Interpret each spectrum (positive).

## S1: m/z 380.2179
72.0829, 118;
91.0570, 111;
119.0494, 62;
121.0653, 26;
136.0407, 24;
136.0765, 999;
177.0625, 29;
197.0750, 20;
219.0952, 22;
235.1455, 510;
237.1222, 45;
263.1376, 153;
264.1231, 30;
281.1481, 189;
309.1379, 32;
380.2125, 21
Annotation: Tentatively Tyr-Val-Val, CC(C)C(NC(=O)C(NC(=O)C(N)Cc1ccc(O)cc1)C(C)C)C(=O)O or a related isomer (C19H29N3O5, [M+H]+). Estimated probability 0.52. Elutes at 5.8 min.
Fragment ions: 119.0494 C8H7O+; 136.0765 C8H10NO+; 235.1455 C13H19N2O2+; 237.1222 C12H17N2O3+; 263.1376 C14H19N2O3+; 281.1481 C14H21N2O4+
Structure candidates for C19H29N3O5 [M+H]+, most likely first: Tyr-Val-Val, CC(C)C(NC(=O)C(NC(=O)C(N)Cc1ccc(O)cc1)C(C)C)C(=O)O 25%; not listed 75%

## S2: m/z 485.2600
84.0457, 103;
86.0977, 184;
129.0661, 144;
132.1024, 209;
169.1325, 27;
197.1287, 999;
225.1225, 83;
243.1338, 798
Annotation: Best ion formula, uncertain: C22H37N4O8+. Class: Carboxylic acids and derivatives. Estimated probability 0.90. Elutes at 5.8 min.
Fragment ions: 129.0661 C5H9N2O2+; 132.1024 C6H14NO2+; 197.1287 C10H17N2O2+; 225.1225 C11H17N2O3+; 243.1338 C11H19N2O4+

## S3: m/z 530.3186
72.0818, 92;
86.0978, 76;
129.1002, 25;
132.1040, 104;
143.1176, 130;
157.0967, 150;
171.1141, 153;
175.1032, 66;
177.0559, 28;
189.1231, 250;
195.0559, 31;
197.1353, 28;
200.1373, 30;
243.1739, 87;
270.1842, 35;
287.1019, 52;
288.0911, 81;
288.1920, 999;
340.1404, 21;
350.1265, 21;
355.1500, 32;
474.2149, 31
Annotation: Likely formula C24H43N5O8 ([M+H]+, ion C24H44N5O8+). Estimated probability 0.75. Elutes at 5.8 min.
Fragment ions: 72.0818 C4H10N+; 143.1176 C7H15N2O+; 157.0967 C7H13N2O2+; 171.1141 C8H15N2O2+; 189.1231 C8H17N2O3+; 243.1739 C17H23O+; 287.1019 C15H15N2O4+; 288.1920 C13H26N3O4+

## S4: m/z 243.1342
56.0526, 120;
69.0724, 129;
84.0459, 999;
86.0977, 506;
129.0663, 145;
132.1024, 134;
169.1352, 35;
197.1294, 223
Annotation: Likely formula C11H18N2O4 ([M+H]+, ion C11H19N2O4+). Elutes at 5.8 min.

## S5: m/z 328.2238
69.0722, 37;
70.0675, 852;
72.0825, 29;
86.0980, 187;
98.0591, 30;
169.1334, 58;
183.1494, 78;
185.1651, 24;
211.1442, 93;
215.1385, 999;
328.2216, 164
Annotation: Tentatively CCC(C)C(NC(=O)C1CCCN1C(=O)C(N)C(C)C)C(=O)O or a related isomer (C16H29N3O4, [M+H]+). Elutes at 5.8 min.

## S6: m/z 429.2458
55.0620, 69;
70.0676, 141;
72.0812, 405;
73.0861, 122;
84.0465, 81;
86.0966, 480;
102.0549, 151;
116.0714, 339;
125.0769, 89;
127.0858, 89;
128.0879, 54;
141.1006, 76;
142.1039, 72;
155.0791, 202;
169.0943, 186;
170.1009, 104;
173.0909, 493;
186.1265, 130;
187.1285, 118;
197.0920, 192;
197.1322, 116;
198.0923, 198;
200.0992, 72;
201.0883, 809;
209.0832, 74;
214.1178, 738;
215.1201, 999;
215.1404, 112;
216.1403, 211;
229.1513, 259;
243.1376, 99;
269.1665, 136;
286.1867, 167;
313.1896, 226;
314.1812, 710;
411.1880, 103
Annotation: Small ions: 116.0714 C5H10NO2+, 102.0549 C4H8NO2+, 86.0966 C5H12N+, 72.0812 C4H10N+. Commonly read as 86.0966 (leucine or isoleucine immonium), though other structures fit. Elutes at 5.8 min.

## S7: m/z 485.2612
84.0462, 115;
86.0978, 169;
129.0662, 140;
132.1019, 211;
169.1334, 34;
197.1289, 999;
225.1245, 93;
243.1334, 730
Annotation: Best ion formula, uncertain: C22H37N4O8+. Estimated probability 0.90. Elutes at 5.8 min.
Fragment ions: 129.0662 C5H9N2O2+; 132.1019 C6H14NO2+; 197.1289 C10H17N2O2+; 225.1245 C11H17N2O3+; 243.1334 C11H19N2O4+

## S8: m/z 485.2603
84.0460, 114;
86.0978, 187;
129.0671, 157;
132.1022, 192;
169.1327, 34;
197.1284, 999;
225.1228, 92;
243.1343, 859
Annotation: Best ion formula, uncertain: C22H37N4O8+. Estimated probability 0.90. Elutes at 5.8 min.
Fragment ions: 129.0671 C5H9N2O2+; 132.1022 C6H14NO2+; 197.1284 C10H17N2O2+; 225.1228 C11H17N2O3+; 243.1343 C11H19N2O4+

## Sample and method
Source given for the study: vinegar
Instrument: Agilent 5977B,  TripleTOF5600
Sample metadata: material: commercial vinegar
Title: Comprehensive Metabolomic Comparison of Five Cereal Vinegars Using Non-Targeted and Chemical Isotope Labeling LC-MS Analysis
Tags: GC-MS, LC-MS
Repository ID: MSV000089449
